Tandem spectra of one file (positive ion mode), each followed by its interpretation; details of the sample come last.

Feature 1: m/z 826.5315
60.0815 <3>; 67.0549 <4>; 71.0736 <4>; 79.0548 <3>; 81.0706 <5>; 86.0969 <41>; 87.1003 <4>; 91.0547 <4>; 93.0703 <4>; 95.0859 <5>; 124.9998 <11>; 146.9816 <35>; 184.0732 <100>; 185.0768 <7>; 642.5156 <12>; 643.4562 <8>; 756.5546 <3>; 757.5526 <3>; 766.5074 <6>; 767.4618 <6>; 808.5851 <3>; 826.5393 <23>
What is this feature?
Ion formula probably C46H78NNaO8P+. Class: Glycerophospholipids. Eluted at 10.1 min.
Fragment ions: m/z 67.0549 C5H7+; m/z 81.0706 C6H9+; m/z 86.0969 C5H12N+; m/z 95.0859 C7H11+; m/z 146.9816 C2H5NaO4P+; m/z 826.5393 C46H78NNaO8P+ (precursor)

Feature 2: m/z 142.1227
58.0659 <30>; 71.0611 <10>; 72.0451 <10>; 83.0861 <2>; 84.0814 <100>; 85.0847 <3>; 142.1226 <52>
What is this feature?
C8H16NO+; most likely C8H15NO as [M+H]+. No structure assigned. Eluted at 10.1 min.
Fragment ions: m/z 58.0659 C3H8N+ (C5H8O lost); m/z 72.0451 C3H6NO+ (C5H10 lost); m/z 84.0814 C5H10N+ (C3H6O lost); m/z 142.1226 C8H16NO+ (precursor)

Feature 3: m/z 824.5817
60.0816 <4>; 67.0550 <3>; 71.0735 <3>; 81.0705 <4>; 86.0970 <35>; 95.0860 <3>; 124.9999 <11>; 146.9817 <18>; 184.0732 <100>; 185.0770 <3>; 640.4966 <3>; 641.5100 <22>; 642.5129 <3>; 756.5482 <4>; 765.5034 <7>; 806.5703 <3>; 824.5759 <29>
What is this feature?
Likely the lipid PC 38:5;O (C46H82NO9P, [M+H]+). This scan alone may not settle the call. Eluted at 10.1 min.
Fragment ions: m/z 86.0970 C5H12N+; m/z 124.9999 C2H6O4P+; m/z 184.0732 C5H15NO4P+; m/z 824.5759 C46H83NO9P+ (precursor)

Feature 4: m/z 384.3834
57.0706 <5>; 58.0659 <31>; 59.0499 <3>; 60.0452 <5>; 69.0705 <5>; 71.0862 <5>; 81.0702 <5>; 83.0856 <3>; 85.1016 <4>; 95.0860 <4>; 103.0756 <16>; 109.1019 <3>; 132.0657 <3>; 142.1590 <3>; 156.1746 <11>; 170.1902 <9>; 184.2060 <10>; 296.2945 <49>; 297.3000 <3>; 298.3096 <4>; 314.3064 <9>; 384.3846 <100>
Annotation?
The ion is C24H50NO2+. Eluted at 10.2 min.
Fragment ions: m/z 57.0706 C4H9+; m/z 58.0659 C3H8N+; m/z 59.0499 C3H7O+; m/z 60.0452 C2H6NO+; m/z 69.0705 C5H9+; m/z 71.0862 C5H11+; m/z 81.0702 C6H9+; m/z 83.0856 C6H11+; m/z 85.1016 C6H13+; m/z 95.0860 C7H11+; m/z 103.0756 C5H11O2+; m/z 109.1019 C8H13+; m/z 142.1590 C9H20N+; m/z 156.1746 C10H22N+; m/z 170.1902 C11H24N+; m/z 184.2060 C12H26N+; m/z 314.3064 C19H40NO2+ (C5H10 lost); m/z 384.3846 C24H50NO2+ (precursor)

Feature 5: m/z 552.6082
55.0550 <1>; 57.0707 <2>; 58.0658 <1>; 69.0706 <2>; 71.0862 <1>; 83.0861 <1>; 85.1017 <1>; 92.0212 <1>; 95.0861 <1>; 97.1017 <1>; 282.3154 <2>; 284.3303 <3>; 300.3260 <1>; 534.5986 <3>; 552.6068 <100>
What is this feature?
C37H78NO+; most likely C37H77NO as [M+H]+. No structure assigned. Eluted at 10.2 min.
Fragment ions: m/z 55.0550 C4H7+; m/z 57.0707 C4H9+; m/z 58.0658 C3H8N+; m/z 69.0706 C5H9+; m/z 71.0862 C5H11+; m/z 83.0861 C6H11+; m/z 85.1017 C6H13+; m/z 95.0861 C7H11+; m/z 97.1017 C7H13+; m/z 282.3154 C19H40N+; m/z 300.3260 C19H42NO+; m/z 534.5986 C37H76N+ (H2O lost); m/z 552.6068 C37H78NO+ (precursor)
Chance of each structure for C37H77NO [M+H]+: CCCCCCCCCCCCCCCCCCN(C)CC(O)CCCCCCCCCCCCCCCC (in silico), p=0.12; none of these, p=0.88

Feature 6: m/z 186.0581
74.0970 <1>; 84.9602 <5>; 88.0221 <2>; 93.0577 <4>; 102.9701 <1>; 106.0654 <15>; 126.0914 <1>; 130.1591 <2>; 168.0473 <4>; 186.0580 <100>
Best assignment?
Ion formula probably C8H12NO2S+. Eluted at 10.2 min.
Fragment ions: m/z 88.0221 C3H6NS+ (C5H6O2 lost); m/z 93.0577 C6H7N+•; m/z 106.0654 C7H8N+ (CH4O2S lost); m/z 126.0914 C7H12NO+ (COS lost); m/z 168.0473 C8H10NOS+ (H2O lost); m/z 186.0580 C8H12NO2S+ (precursor)

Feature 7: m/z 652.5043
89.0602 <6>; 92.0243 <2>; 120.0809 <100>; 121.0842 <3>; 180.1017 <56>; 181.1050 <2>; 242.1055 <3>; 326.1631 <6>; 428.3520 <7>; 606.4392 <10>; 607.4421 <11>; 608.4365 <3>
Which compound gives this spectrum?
Ion formula probably C40H66N3O4+. Eluted at 10.3 min.
Fragment ions: m/z 120.0809 C8H10N+; m/z 180.1017 C10H14NO2+; m/z 606.4392 C38H58N2O4+•

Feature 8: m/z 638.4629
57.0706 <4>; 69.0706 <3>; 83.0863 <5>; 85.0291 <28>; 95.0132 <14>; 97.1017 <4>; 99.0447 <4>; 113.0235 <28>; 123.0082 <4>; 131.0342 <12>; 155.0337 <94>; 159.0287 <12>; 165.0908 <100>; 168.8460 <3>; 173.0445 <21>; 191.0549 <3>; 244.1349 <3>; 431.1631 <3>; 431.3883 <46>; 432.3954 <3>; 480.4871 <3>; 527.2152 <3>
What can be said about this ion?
[M+NH4]+ of C36H60O8; probably COC(=O)C1OC(Oc2c(C)c(C)c3c(c2C)CCC(C)(CCCC(C)CCCC(C)CCCC(C)C)O3)C(O)C(O)C1O or a near isomer. Class: Prenol lipids. Eluted at 10.3 min.
Fragment ions: m/z 83.0863 C6H11+; m/z 85.0291 C4H5O2+; m/z 95.0132 C5H3O2+; m/z 113.0235 C5H5O3+; m/z 131.0342 C5H7O4+; m/z 155.0337 C7H7O4+; m/z 159.0287 C6H7O5+; m/z 165.0908 C10H13O2+; m/z 173.0445 C7H9O5+; m/z 431.3883 C29H51O2+
Chance of each structure for C36H60O8 [M+NH4]+: COC(=O)C1OC(Oc2c(C)c(C)c3c(c2C)CCC(C)(CCCC(C)CCCC(C)CCCC(C)C)O3)C(O)C(O)C1O, p=0.75; none of these, p=0.25

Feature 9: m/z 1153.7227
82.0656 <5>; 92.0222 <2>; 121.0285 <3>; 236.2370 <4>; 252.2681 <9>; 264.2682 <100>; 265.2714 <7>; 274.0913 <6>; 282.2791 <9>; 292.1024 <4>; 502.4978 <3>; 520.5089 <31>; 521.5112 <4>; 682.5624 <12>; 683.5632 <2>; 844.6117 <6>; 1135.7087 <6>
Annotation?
The ion is C57H105N2O21+. Eluted at 10.3 min.

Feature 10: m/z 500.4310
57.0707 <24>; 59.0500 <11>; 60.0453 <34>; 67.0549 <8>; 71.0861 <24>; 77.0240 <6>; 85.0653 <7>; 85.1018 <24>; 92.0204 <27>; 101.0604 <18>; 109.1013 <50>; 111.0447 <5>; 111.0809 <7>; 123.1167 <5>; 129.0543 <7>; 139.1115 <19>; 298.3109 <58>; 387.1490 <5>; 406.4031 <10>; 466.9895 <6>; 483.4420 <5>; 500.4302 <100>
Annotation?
C29H58NO5+; most likely C29H57NO5 as [M+H]+. No structure assigned. Eluted at 10.3 min.
Fragment ions: m/z 57.0707 C4H9+; m/z 59.0500 C3H7O+; m/z 60.0453 C2H6NO+; m/z 67.0549 C5H7+; m/z 71.0861 C5H11+; m/z 77.0240 C2H5O3+; m/z 85.0653 C5H9O+; m/z 85.1018 C6H13+; m/z 101.0604 C5H9O2+; m/z 109.1013 C8H13+; m/z 111.0447 C6H7O2+; m/z 111.0809 C7H11O+; m/z 123.1167 C9H15+; m/z 129.0543 C6H9O3+; m/z 139.1115 C9H15O+; m/z 298.3109 C19H40NO+; m/z 500.4302 C29H58NO5+ (precursor)

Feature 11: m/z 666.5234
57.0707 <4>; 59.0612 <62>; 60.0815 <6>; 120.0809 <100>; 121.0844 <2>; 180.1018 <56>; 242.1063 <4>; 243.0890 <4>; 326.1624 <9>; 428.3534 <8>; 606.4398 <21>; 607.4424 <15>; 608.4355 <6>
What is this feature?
Small ions: 120.0809 C8H10N+, 60.0815 C3H10N+. Possible markers: 120.0809 (phenylalanine immonium). No confident formula. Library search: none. Eluted at 10.3 min.

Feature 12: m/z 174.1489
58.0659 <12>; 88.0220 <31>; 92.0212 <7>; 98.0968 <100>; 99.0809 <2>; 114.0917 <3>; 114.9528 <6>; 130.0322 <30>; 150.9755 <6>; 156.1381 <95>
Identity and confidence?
The ion is C9H20NO2+. Eluted at 10.3 min.
Fragment ions: m/z 58.0659 C3H8N+ (C6H12O2 lost); m/z 98.0968 C6H12N+ (C3H8O2 lost); m/z 156.1381 C9H18NO+ (H2O lost)
Chance of each structure for C9H21NO3 [M+H-H2O]+: Triisopropanolamine, CC(O)CN(CC(C)O)CC(C)O, p=0.30; none of these, p=0.70

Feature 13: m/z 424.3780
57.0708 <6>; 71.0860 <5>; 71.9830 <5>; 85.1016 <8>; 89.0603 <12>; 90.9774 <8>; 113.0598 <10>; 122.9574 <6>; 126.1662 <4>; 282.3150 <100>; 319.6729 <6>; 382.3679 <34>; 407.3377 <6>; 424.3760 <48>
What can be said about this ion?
Ion formula probably C26H50NO3+. This scan alone may not settle the call. Eluted at 10.3 min.

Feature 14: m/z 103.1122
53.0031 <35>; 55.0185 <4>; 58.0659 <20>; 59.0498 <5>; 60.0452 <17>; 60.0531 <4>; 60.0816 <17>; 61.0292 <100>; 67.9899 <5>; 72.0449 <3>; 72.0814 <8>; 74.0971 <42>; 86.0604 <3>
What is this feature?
Small ions: 74.0971 C4H12N+, 72.0814 C4H10N+. No confident formula. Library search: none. Eluted at 10.3 min.

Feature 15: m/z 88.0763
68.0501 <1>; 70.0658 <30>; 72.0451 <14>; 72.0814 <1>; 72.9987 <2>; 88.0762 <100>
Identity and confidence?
C4H10NO+; most likely C4H9NO as [M+H]+. No structure assigned. Eluted at 10.3 min.
Fragment ions: m/z 70.0658 C4H8N+ (H2O lost); m/z 72.0451 C3H6NO+ (CH4 lost); m/z 88.0762 C4H10NO+ (precursor)

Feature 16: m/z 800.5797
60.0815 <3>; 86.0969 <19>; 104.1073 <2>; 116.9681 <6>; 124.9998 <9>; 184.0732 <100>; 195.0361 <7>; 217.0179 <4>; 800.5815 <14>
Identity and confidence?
Ion formula probably C44H83NO9P+. Class: Glycerophospholipids. Eluted at 10.4 min.
Fragment ions: m/z 86.0969 C5H12N+; m/z 124.9998 C2H6O4P+; m/z 184.0732 C5H15NO4P+; m/z 800.5815 C44H83NO9P+ (precursor)

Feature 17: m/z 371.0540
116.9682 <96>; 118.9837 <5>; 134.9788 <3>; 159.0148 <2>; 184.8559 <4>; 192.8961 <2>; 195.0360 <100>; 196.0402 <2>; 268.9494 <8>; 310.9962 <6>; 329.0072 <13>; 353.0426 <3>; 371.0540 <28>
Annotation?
Reads as metal adduct ion. Eluted at 10.4 min.

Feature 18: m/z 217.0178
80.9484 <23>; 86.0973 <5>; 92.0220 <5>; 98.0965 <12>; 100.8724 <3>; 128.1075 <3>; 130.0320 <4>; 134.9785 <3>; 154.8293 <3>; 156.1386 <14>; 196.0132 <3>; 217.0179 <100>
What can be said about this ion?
Reads as inorganic or metal-containing ion. This scan alone may not settle the call. Eluted at 10.4 min.

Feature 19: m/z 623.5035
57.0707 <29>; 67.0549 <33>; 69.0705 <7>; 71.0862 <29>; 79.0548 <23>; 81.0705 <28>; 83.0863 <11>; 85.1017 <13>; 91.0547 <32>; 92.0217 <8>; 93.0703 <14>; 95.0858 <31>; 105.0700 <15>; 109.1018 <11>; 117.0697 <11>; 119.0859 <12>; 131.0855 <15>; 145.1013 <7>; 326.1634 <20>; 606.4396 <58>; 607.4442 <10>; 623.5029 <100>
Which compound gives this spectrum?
The ion is C41H67O4+. Eluted at 10.4 min.
Fragment ions: m/z 57.0707 C4H9+; m/z 67.0549 C5H7+; m/z 69.0705 C5H9+; m/z 71.0862 C5H11+; m/z 79.0548 C6H7+; m/z 81.0705 C6H9+; m/z 83.0863 C6H11+; m/z 85.1017 C6H13+; m/z 91.0547 C7H7+; m/z 93.0703 C7H9+; m/z 95.0858 C7H11+; m/z 105.0700 C8H9+; m/z 109.1018 C8H13+; m/z 117.0697 C9H9+; m/z 119.0859 C9H11+; m/z 131.0855 C10H11+; m/z 145.1013 C11H13+; m/z 623.5029 C41H67O4+ (precursor)

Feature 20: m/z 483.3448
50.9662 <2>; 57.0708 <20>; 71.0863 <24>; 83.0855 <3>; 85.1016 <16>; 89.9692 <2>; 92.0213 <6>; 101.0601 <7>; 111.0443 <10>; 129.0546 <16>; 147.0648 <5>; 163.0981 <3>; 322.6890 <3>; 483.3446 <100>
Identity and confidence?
C29H48NaO4+; most likely C29H48O4 as [M+Na]+. No structure assigned. Class: Benzene and substituted derivatives. Another ion of the same compound would help confirm this. Eluted at 10.4 min.
Fragment ions: m/z 57.0708 C4H9+; m/z 71.0863 C5H11+; m/z 83.0855 C6H11+; m/z 85.1016 C6H13+; m/z 101.0601 C5H9O2+; m/z 111.0443 C6H7O2+; m/z 129.0546 C6H9O3+; m/z 147.0648 C6H11O4+; m/z 483.3446 C29H48NaO4+ (precursor)

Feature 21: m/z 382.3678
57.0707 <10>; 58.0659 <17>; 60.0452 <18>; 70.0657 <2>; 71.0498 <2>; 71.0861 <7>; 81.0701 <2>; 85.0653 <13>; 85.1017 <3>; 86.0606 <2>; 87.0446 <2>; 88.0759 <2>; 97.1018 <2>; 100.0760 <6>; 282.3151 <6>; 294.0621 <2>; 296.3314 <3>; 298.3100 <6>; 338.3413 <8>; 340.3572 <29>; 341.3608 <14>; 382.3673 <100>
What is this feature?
Ion formula probably C24H48NO2+. Eluted at 10.4 min.
Fragment ions: m/z 57.0707 C4H9+; m/z 58.0659 C3H8N+; m/z 60.0452 C2H6NO+; m/z 70.0657 C4H8N+; m/z 71.0498 C4H7O+; m/z 71.0861 C5H11+; m/z 81.0701 C6H9+; m/z 85.0653 C5H9O+; m/z 85.1017 C6H13+; m/z 86.0606 C4H8NO+; m/z 87.0446 C4H7O2+; m/z 88.0759 C4H10NO+; m/z 97.1018 C7H13+; m/z 100.0760 C5H10NO+; m/z 296.3314 C20H42N+ (C4H6O2 lost); m/z 382.3673 C24H48NO2+ (precursor)

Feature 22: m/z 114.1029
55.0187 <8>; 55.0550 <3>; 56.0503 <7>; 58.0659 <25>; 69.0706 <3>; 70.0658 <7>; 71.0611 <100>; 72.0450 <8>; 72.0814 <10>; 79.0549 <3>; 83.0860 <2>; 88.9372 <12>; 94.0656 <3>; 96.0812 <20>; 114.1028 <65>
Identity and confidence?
C5H12N3+; most likely C5H11N3 as [M+H]+. No structure assigned. Eluted at 10.4 min.
Fragment ions: m/z 56.0503 C3H6N+ (C2H6N2 lost); m/z 58.0659 C3H8N+ (C2H4N2 lost); m/z 70.0658 C4H8N+ (CH4N2 lost); m/z 71.0611 C3H7N2+ (C2H5N lost); m/z 72.0814 C4H10N+ (CH2N2 lost); m/z 114.1028 C5H12N3+ (precursor)

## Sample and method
Sample origin: Homo sapiens
Acquired on: Q-Exactive MS
Study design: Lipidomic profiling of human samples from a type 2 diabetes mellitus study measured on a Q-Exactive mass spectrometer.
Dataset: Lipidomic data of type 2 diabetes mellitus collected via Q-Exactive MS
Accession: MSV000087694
